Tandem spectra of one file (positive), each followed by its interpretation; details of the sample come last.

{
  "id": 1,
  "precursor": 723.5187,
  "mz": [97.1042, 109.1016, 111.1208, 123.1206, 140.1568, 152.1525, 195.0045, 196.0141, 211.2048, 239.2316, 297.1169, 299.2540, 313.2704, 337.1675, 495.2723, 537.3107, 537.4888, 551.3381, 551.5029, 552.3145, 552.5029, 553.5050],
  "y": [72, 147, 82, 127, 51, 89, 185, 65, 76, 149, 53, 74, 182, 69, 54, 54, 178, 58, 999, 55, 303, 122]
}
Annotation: Ion formula probably C38H76O10P+. RT 547 s.
Assigned peaks: 109.1016: C8H13+ | 195.0045: C5H8O6P+ | 211.2048: C14H27O+ | 337.1675: C18H25O6+ | 495.2723: C23H44O9P+ | 537.4888: C34H65O4+ (C4H11O6P lost) | 551.3381: C27H52O9P+ (C11H24O lost) | 551.5029: C35H67O4+ (C3H9O6P lost)

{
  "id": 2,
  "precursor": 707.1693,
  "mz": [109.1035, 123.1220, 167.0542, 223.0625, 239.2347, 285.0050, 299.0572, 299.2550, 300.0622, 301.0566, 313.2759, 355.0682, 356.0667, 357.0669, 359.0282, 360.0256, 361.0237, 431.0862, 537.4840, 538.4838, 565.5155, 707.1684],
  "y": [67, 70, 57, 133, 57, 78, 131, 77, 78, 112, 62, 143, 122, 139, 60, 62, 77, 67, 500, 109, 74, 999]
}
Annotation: Likely siloxane background ion. This scan alone may not settle the call. (p = 0.93). RT 519 s.

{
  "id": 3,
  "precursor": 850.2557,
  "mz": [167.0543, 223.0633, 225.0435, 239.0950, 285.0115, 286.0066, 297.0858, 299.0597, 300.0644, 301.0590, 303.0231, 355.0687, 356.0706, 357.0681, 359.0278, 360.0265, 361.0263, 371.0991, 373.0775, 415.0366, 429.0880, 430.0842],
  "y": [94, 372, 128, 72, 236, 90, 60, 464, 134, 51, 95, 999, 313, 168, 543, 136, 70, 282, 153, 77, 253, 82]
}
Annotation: Likely siloxane background ion. (p = 0.95). RT 565 s.

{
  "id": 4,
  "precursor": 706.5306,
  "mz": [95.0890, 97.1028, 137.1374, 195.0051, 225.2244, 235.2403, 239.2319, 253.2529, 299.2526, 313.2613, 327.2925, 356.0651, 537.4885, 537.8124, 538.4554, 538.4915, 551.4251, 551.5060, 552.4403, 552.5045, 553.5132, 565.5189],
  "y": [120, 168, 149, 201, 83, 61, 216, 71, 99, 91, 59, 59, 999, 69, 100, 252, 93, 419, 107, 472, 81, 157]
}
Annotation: Likely formula C38H76NO8P ([M+H]+, ion C38H77NO8P+). Likely class: Glycerophospholipids. This scan alone may not settle the call. (p = 0.86). RT 482 s.
Assigned peaks: 97.1028: C7H13+ | 195.0051: C5H8O6P+ | 253.2529: C17H33O+ | 537.4885: C34H65O4+ (C4H12NO4P lost) | 551.5060: C35H67O4+ (C3H10NO4P lost) | 552.4403: C29H63NO6P+ (C9H14O2 lost) | 565.5189: C36H69O4+ (C2H8NO4P lost)
Possible structures for C38H76NO8P [M+H]+ (probability): PE-NMe2(16:0/15:0), CCCCCCCCCCCCCCCC(=O)OCC(COP(=O)(O)OCCN(C)C)OC(=O)CCCCCCCCCCCCCC 5% | PE-NMe2(15:0/16:0), CCCCCCCCCCCCCCCC(=O)OC(COC(=O)CCCCCCCCCCCCCC)COP(=O)(O)OCCN(C)C 4% | CCCCCCCCCCCCCCCC(=O)OC(COC(=O)CCCCCCCCCCCCCC)COP(=O)(O)OCCCCN 3% | something else 88%

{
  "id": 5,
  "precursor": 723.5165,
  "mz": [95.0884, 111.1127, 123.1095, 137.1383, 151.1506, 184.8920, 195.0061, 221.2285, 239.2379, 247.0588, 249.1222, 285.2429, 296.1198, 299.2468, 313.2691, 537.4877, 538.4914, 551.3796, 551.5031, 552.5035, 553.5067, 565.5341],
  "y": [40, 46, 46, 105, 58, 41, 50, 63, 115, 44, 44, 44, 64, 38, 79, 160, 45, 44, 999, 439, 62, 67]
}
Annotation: Ion formula probably C38H76O10P+. RT 479 s.
Assigned peaks: 195.0061: C5H8O6P+ | 221.2285: C16H29+ | 239.2379: C16H31O+ | 285.2429: C17H33O3+ | 537.4877: C34H65O4+ (C4H11O6P lost) | 551.5031: C35H67O4+ (C3H9O6P lost)

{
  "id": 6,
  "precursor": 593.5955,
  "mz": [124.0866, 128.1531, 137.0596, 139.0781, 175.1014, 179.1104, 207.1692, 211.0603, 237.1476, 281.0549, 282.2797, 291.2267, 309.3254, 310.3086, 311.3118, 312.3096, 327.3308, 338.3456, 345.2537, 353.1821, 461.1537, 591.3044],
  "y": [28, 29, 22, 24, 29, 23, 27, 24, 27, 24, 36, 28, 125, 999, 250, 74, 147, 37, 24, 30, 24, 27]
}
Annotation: Tentatively CCCCCCCCCCCCCCCCCC(=O)NCCNC(=O)CCCCCCCCCCCCCCCCC or a related isomer (C38H76N2O2, [M+H]+). This scan alone may not settle the call. (p = 0.61). RT 572 s.
Assigned peaks: 309.3254: C20H41N2+ | 310.3086: C20H40NO+
Possible structures for C38H76N2O2 [M+H]+ (probability): CCCCCCCCCCCCCCCCCC(=O)NCCNC(=O)CCCCCCCCCCCCCCCCC 61% | N-(2-aminoethyl)-N-octadecanoyloctadecanamide, CCCCCCCCCCCCCCCCCC(=O)N(CCN)C(=O)CCCCCCCCCCCCCCCCC 4% | something else 35%

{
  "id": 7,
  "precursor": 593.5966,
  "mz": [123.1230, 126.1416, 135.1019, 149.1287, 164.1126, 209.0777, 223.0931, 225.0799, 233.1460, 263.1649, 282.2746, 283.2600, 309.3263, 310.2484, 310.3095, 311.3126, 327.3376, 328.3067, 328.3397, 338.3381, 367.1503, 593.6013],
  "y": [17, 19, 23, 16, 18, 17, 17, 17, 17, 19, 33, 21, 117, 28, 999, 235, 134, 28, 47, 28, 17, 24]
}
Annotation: Tentatively CCCCCCCCCCCCCCCCCC(=O)NCCNC(=O)CCCCCCCCCCCCCCCCC or a related isomer (C38H76N2O2, [M+H]+). This scan alone may not settle the call. (p = 0.61). RT 574 s.
Assigned peaks: 309.3263: C20H41N2+ | 310.3095: C20H40NO+ | 327.3376: C20H43N2O+ | 593.6013: precursor
Possible structures for C38H76N2O2 [M+H]+ (probability): CCCCCCCCCCCCCCCCCC(=O)NCCNC(=O)CCCCCCCCCCCCCCCCC 61% | N-(2-aminoethyl)-N-octadecanoyloctadecanamide, CCCCCCCCCCCCCCCCCC(=O)N(CCN)C(=O)CCCCCCCCCCCCCCCCC 4% | something else 35%

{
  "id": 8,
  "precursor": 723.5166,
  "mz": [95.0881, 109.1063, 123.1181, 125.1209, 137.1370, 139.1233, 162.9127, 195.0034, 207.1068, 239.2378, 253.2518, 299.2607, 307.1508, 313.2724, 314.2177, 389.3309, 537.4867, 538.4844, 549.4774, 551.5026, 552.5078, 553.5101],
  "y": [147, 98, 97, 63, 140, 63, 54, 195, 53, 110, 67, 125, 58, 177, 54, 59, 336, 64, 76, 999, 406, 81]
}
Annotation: Ion formula probably C38H76O10P+. RT 512 s.
Assigned peaks: 123.1181: C9H15+ | 239.2378: C16H31O+ | 253.2518: C17H33O+ | 299.2607: C18H35O3+ | 313.2724: C19H37O3+ | 537.4867: C34H65O4+ (C4H11O6P lost) | 551.5026: C35H67O4+ (C3H9O6P lost)

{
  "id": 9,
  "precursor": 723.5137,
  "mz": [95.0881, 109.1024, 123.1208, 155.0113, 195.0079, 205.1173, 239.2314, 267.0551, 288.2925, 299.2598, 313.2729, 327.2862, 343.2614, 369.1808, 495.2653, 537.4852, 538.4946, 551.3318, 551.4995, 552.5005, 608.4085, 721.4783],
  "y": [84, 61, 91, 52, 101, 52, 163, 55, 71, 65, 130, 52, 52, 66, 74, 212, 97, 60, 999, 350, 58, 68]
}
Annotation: Ion formula probably C38H76O10P+. RT 551 s.
Assigned peaks: 109.1024: C8H13+ | 155.0113: C3H8O5P+ | 299.2598: C18H35O3+ | 313.2729: C19H37O3+ | 343.2614: C23H35O2+ | 551.3318: C27H52O9P+ (C11H24O lost)

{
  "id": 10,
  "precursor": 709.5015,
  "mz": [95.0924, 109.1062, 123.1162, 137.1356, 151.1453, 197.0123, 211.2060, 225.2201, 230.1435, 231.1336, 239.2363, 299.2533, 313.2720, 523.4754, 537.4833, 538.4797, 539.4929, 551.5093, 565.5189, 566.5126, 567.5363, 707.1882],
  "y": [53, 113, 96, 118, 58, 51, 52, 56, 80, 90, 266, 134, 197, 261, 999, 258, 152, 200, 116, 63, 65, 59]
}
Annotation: Likely formula C37H73O10P ([M+H]+, ion C37H74O10P+). Likely class: Glycerophospholipids. (p = 0.75). RT 531 s.
Assigned peaks: 123.1162: C9H15+ | 211.2060: C14H27O+ | 225.2201: C15H29O+ | 239.2363: C16H31O+ | 313.2720: C19H37O3+ | 523.4754: C33H63O4+ (C4H11O6P lost) | 551.5093: C35H67O4+ (C2H7O6P lost) | 565.5189: C36H69O4+ (CH5O6P lost) | 567.5363: C36H71O4+ (CH3O6P lost)

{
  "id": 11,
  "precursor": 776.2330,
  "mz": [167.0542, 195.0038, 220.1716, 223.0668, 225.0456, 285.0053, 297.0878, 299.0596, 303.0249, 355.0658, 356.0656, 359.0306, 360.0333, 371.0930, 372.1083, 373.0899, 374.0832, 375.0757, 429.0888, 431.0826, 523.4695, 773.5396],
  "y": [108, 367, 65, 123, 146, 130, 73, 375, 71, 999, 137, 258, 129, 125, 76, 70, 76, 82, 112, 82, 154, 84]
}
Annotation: Likely siloxane background ion. This scan alone may not settle the call. (p = 0.93). RT 544 s.

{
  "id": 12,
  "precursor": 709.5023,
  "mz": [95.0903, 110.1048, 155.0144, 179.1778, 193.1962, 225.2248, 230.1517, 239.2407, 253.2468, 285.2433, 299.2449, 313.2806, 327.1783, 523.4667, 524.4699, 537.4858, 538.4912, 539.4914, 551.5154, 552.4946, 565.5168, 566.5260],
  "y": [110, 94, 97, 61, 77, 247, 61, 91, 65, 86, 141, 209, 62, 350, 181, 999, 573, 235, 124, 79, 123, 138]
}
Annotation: Likely formula C37H73O10P ([M+H]+, ion C37H74O10P+). Likely class: Glycerophospholipids. (p = 0.75). RT 537 s.
Assigned peaks: 193.1962: C14H25+ | 285.2433: C17H33O3+ | 327.1783: C17H27O6+

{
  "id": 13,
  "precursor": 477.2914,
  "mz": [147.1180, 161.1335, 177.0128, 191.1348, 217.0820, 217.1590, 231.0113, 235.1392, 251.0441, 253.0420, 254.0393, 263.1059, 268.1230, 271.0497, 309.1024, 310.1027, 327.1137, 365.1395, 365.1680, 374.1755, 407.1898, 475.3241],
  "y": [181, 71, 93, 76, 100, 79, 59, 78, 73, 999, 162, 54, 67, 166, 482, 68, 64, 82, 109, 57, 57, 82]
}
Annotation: Low-mass fragments fit 161.1335 C12H17+, 147.1180 C11H15+. Formula: undetermined. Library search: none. RT 534 s.

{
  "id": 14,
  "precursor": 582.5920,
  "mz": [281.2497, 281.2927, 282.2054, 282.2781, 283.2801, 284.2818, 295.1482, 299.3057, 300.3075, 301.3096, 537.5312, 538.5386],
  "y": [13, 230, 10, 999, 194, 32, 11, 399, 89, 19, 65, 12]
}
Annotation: [M+NH4]+ of C36H72N2O2; probably N-[2-(hexadecanoylamino)ethyl]octadecanamide, CCCCCCCCCCCCCCCCCC(=O)NCCNC(=O)CCCCCCCCCCCCCCC or a near isomer. (p = 0.71). RT 627 s.
Assigned peaks: 282.2781: C18H36NO+ | 299.3057: C18H39N2O+
Possible structures for C36H72N2O2 [M+NH4]+ (probability): N-[2-(hexadecanoylamino)ethyl]octadecanamide, CCCCCCCCCCCCCCCCCC(=O)NCCNC(=O)CCCCCCCCCCCCCCC 71% | something else 29%

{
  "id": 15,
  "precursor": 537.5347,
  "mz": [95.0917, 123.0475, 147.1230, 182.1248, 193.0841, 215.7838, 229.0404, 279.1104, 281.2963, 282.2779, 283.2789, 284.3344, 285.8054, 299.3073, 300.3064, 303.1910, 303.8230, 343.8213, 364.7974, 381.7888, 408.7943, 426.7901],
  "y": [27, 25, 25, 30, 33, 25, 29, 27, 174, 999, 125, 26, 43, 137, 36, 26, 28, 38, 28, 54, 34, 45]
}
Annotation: Tentatively N-[2-(hexadecanoylamino)ethyl]hexadecanamide, CCCCCCCCCCCCCCCC(=O)NCCNC(=O)CCCCCCCCCCCCCCC or a related isomer (C34H68N2O2, [M+H]+). Likely class: Fatty Acyls. (p = 0.68). RT 624 s.
Assigned peaks: 281.2963: C18H37N2+ | 282.2779: C18H36NO+ | 299.3073: C18H39N2O+
Possible structures for C34H68N2O2 [M+H]+ (probability): N-[2-(hexadecanoylamino)ethyl]hexadecanamide, CCCCCCCCCCCCCCCC(=O)NCCNC(=O)CCCCCCCCCCCCCCC 68% | something else 32%

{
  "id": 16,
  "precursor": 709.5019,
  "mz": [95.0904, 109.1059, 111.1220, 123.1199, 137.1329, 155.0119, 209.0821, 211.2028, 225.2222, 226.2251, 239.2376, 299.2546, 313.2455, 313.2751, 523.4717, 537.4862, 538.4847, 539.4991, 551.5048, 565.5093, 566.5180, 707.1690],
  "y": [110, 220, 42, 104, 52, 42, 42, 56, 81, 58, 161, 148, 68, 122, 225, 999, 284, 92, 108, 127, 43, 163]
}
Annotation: Likely formula C37H73O10P ([M+H]+, ion C37H74O10P+). Likely class: Glycerophospholipids. (p = 0.75). RT 524 s.
Assigned peaks: 137.1329: C10H17+ | 209.0821: C11H13O4+ | 225.2222: C15H29O+ | 239.2376: C16H31O+ | 313.2751: C19H37O3+ | 523.4717: C33H63O4+ (C4H11O6P lost) | 537.4862: C34H65O4+ (C3H9O6P lost) | 551.5048: C35H67O4+ (C2H7O6P lost)

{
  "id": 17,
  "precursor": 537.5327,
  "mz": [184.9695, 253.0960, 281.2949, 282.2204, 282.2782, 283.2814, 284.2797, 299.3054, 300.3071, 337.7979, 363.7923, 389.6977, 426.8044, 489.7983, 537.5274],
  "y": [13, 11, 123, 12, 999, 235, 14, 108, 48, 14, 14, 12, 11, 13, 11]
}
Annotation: Tentatively N-[2-(hexadecanoylamino)ethyl]hexadecanamide, CCCCCCCCCCCCCCCC(=O)NCCNC(=O)CCCCCCCCCCCCCCC or a related isomer (C34H68N2O2, [M+H]+). Likely class: Fatty Acyls. (p = 0.68). RT 625 s.
Assigned peaks: 281.2949: C18H37N2+ | 282.2782: C18H36NO+ | 299.3054: C18H39N2O+
Possible structures for C34H68N2O2 [M+H]+ (probability): N-[2-(hexadecanoylamino)ethyl]hexadecanamide, CCCCCCCCCCCCCCCC(=O)NCCNC(=O)CCCCCCCCCCCCCCC 68% | something else 32%

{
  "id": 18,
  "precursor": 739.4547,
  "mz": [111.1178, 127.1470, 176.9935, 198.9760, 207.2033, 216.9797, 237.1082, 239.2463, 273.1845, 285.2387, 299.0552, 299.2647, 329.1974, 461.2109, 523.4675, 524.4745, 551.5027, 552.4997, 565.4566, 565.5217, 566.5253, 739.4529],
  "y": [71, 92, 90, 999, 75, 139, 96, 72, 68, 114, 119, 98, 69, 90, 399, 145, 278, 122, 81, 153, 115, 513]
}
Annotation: Low-mass fragments fit 127.1470 C9H19+, 111.1178 C8H15+. Formula: undetermined. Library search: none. RT 550 s.

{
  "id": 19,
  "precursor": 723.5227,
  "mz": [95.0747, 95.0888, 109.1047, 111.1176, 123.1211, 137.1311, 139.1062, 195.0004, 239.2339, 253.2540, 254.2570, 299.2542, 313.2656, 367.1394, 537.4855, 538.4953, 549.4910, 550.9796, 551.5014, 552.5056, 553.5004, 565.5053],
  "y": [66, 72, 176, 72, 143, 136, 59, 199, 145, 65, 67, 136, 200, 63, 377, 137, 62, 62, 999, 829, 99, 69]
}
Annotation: Ion formula probably C38H76O10P+. RT 514 s.
Assigned peaks: 111.1176: C8H15+ | 253.2540: C17H33O+ | 549.4910: C35H65O4+ (C3H11O6P lost)

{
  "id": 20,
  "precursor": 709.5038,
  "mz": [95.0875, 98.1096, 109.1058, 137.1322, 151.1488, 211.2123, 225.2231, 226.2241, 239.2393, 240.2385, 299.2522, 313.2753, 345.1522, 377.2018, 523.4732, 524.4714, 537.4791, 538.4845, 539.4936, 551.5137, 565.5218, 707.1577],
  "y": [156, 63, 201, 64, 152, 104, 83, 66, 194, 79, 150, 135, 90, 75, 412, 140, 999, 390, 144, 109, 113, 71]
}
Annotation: Ion formula probably C37H74O10P+. This scan alone may not settle the call. (p = 0.73). RT 539 s.
Assigned peaks: 137.1322: C10H17+ | 151.1488: C11H19+ | 225.2231: C15H29O+ | 239.2393: C16H31O+ | 313.2753: C19H37O3+ | 523.4732: C33H63O4+ (C4H11O6P lost) | 565.5218: C36H69O4+ (CH5O6P lost)

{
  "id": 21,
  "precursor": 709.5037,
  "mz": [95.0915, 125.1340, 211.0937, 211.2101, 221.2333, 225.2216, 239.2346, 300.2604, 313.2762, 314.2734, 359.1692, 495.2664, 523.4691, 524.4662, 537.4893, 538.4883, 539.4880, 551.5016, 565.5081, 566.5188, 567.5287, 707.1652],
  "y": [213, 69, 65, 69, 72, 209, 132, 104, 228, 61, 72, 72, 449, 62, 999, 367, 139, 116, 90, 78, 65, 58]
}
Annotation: Ion formula probably C37H74O10P+. (p = 0.64). RT 540 s.
Assigned peaks: 125.1340: C9H17+ | 225.2216: C15H29O+ | 313.2762: C19H37O3+ | 537.4893: C34H65O4+ (C3H9O6P lost)

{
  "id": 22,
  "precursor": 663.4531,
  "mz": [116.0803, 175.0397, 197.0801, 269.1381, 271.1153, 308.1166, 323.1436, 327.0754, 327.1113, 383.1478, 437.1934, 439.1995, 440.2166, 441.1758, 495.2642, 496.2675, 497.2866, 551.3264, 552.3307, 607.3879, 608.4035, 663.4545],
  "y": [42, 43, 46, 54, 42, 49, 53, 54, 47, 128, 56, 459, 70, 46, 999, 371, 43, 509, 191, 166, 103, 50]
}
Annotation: [M+H]+ of C42H63O4P, probably Tris(2,4-di-tert-butylphenyl)phosphate, CC(C)(C)c1ccc(OP(=O)(Oc2ccc(C(C)(C)C)cc2C(C)(C)C)Oc2ccc(C(C)(C)C)cc2C(C)(C)C)c(C(C)(C)C)c1. Likely class: Organic phosphoric acids and derivatives. (p = 0.80). RT 617 s.
Assigned peaks: 495.2642: C30H40O4P+ (C12H24 lost) | 497.2866: C30H42O4P+ (C12H22 lost) | 551.3264: C34H48O4P+ (C8H16 lost) | 607.3879: C38H56O4P+ (C4H8 lost) | 663.4545: precursor
Possible structures for C42H63O4P [M+H]+ (probability): Tris(2,4-di-tert-butylphenyl)phosphate, CC(C)(C)c1ccc(OP(=O)(Oc2ccc(C(C)(C)C)cc2C(C)(C)C)Oc2ccc(C(C)(C)C)cc2C(C)(C)C)c(C(C)(C)C)c1 80% | something else 20%

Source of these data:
Instrument: maXis
This injection: run type: pooled QC
Project: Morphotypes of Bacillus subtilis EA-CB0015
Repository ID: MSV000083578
